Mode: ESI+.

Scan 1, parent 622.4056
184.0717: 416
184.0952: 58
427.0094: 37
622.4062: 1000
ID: Composition C31H61NO9P+; not identified further. A better scan would help confirm this. tR 2.9 min.

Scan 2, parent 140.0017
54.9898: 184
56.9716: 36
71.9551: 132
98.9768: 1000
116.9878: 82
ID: Likely inorganic or metal-containing ion. tR 2.9 min.

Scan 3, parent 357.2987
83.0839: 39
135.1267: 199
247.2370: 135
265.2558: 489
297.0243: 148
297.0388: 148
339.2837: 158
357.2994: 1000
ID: Best ion formula, uncertain: C21H41O4+. tR 2.9 min.

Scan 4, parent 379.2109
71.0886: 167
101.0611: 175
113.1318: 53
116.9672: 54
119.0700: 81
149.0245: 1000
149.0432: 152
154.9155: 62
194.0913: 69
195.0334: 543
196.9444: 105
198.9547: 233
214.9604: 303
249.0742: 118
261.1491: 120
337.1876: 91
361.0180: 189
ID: Composition C21H31O6+; not identified further. A better scan would help confirm this. tR 2.9 min.

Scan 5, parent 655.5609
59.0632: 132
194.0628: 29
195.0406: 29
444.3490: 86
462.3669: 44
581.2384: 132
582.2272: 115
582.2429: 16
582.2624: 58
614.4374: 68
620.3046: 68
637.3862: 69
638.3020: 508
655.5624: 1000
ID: Composition C38H75N2O6+; not identified further. This ion alone may not settle the call. tR 3.0 min.

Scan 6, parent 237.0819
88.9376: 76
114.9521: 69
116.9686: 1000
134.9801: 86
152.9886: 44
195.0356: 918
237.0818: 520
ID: Reads as calcium adduct ion (CaC8H21O3S+). tR 3.0 min.

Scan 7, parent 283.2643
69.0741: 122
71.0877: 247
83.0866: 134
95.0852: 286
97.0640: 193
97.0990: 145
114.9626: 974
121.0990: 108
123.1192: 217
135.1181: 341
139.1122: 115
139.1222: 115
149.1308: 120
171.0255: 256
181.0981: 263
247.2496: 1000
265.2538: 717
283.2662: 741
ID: Neutral losses: H2O to 265.2538. Fragments with one fitting formula: 139.1122 C9H15O+, 95.0852 C7H11+, 83.0866 C6H11+. No confident formula. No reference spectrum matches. tR 3.0 min.

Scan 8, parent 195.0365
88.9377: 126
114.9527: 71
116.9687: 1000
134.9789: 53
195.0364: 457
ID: Likely inorganic or metal-containing ion. tR 3.1 min.

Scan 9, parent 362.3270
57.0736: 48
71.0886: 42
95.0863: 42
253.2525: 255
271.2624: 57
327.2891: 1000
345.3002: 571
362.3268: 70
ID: Likely the lipid MG 17:0 (C20H40O4, [M+NH4]+). tR 3.1 min.
Peaks: 95.0863 = C7H11+; 253.2525 = C17H33O+; 271.2624 = C17H35O2+ (C3H9NO2 lost); 327.2891 = C20H39O3+ (H2O + NH3 lost); 345.3002 = C20H41O4+ (NH3 lost); 362.3268 = C20H44NO4+ (precursor)

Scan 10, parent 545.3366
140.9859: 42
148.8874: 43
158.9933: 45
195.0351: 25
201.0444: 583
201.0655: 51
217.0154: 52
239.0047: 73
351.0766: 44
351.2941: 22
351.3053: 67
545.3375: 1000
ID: Ranked ion formulas (unconfirmed): C27H50N2O7P+ (score 0.09, explains 85%). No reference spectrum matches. tR 3.2 min.

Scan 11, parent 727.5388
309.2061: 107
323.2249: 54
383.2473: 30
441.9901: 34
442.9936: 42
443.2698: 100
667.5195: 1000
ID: Neutral losses: C2H4O2 to 667.5195. Ranked ion formulas (unconfirmed): C40H76N2O7P+ (score 0.25, explains 82%); C38H81O8P2+ (score 0.20, explains 82%). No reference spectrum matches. tR 3.2 min.

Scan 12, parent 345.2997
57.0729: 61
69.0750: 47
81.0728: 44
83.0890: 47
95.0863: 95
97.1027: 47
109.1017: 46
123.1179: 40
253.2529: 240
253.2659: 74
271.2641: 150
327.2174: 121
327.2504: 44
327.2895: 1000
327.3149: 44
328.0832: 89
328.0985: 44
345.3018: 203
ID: Likely the lipid MG 17:0 (C20H40O4, [M+H]+). A better scan would help confirm this. tR 3.3 min.
Peaks: 95.0863 = C7H11+; 109.1017 = C8H13+; 253.2529 = C17H33O+ (C3H8O3 lost); 271.2641 = C17H35O2+ (C3H6O2 lost); 327.2895 = C20H39O3+ (H2O lost); 345.3018 = C20H41O4+ (precursor)

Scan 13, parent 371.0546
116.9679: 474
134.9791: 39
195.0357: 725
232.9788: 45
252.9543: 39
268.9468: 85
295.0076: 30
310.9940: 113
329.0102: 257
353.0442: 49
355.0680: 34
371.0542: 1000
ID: Likely metal adduct ion. tR 3.3 min.

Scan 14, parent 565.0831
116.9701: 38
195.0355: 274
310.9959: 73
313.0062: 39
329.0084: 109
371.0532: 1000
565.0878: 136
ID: Ranked ion formulas (unconfirmed): C16H27N2O16P2+ (score 0.15, explains 94%). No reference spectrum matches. tR 3.4 min.

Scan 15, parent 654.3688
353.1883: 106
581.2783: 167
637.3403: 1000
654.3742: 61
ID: Neutral losses: NH3 to 637.3403. Ranked ion formulas (unconfirmed): C43H48N3O3+ (score 0.22, explains 95%). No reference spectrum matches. tR 3.4 min.

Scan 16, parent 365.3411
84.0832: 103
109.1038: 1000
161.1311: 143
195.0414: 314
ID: Best ion formula, uncertain: C24H45O2+. A better scan would help confirm this. tR 3.6 min.

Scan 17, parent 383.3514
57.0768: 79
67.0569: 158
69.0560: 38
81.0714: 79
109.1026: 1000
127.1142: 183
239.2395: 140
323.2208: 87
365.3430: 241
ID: Best ion formula, uncertain: C24H47O3+. A better scan would help confirm this. tR 3.6 min.

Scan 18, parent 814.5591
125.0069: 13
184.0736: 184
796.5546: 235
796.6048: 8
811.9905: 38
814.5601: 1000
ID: Likely the lipid PC 36:4;O2 (C44H80NO10P, [M+H]+). tR 3.8 min.
Peaks: 184.0736 = C5H15NO4P+; 796.5546 = C44H79NO9P+ (H2O lost); 814.5601 = C44H81NO10P+ (precursor)

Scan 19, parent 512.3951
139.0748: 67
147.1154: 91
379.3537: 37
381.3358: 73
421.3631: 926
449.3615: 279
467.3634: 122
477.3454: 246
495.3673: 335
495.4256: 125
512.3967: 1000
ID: Composition C29H54NO6+; not identified further. A better scan would help confirm this. tR 3.9 min.

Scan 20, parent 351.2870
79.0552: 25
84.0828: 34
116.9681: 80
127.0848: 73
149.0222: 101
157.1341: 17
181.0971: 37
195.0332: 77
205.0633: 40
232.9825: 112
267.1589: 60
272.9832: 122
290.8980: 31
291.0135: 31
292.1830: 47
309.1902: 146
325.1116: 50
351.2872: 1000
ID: Fragments with one fitting formula: 79.0552 C6H7+. No confident formula. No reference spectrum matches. tR 3.9 min.

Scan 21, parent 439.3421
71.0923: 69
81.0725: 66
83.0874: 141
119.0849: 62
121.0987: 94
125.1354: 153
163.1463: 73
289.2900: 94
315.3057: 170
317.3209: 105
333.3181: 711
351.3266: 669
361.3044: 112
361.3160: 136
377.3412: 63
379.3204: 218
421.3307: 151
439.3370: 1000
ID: Neutral losses: H2O to 421.3307, C2H4O2 to 379.3204. Fragments with one fitting formula: 119.0849 C9H11+. No confident formula. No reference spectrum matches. tR 4.0 min.

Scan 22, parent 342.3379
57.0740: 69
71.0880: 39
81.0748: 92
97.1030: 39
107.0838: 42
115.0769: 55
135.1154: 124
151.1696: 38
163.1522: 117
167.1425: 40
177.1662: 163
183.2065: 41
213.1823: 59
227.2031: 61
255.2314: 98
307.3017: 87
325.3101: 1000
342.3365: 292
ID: Best ion formula, uncertain: C21H44NO2+. tR 4.0 min.
Peaks: 255.2314 = C16H31O2+ (C5H13N lost); 307.3017 = C21H39O+ (H2O + NH3 lost); 325.3101 = C21H41O2+ (NH3 lost); 342.3365 = C21H44NO2+ (precursor)

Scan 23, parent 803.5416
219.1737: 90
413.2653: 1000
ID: Best ion formula, uncertain: C48H76NaO8+. tR 4.1 min.
Peaks: 219.1737 = C15H23O+; 413.2653 = C24H38NaO4+

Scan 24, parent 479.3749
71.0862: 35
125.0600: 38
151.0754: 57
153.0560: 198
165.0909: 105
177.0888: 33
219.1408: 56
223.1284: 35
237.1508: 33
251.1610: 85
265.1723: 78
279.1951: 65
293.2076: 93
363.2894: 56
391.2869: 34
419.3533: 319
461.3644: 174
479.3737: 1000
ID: Likely formula C29H50O5 ([M+H]+, ion C29H51O5+). A better scan would help confirm this. tR 4.1 min.
Peaks: 71.0862 = C5H11+; 125.0600 = C7H9O2+; 151.0754 = C9H11O2+; 165.0909 = C10H13O2+; 279.1951 = C17H27O3+; 363.2894 = C23H39O3+; 391.2869 = C24H39O4+ (C5H12O lost); 419.3533 = C27H47O3+ (C2H4O2 lost); 461.3644 = C29H49O4+ (H2O lost); 479.3737 = C29H51O5+ (precursor)

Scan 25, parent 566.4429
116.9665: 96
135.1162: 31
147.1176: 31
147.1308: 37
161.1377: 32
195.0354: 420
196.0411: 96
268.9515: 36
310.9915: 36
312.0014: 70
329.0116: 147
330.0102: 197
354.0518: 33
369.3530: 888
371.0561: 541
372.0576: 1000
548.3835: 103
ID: Best ion formula, uncertain: C33H60NO6+. A better scan would help confirm this. Much of the strong signal is not assigned to this ion. tR 4.2 min.

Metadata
Study organism: Homo sapiens/Rattus norvegicus
Method: QTOF positive mode
Data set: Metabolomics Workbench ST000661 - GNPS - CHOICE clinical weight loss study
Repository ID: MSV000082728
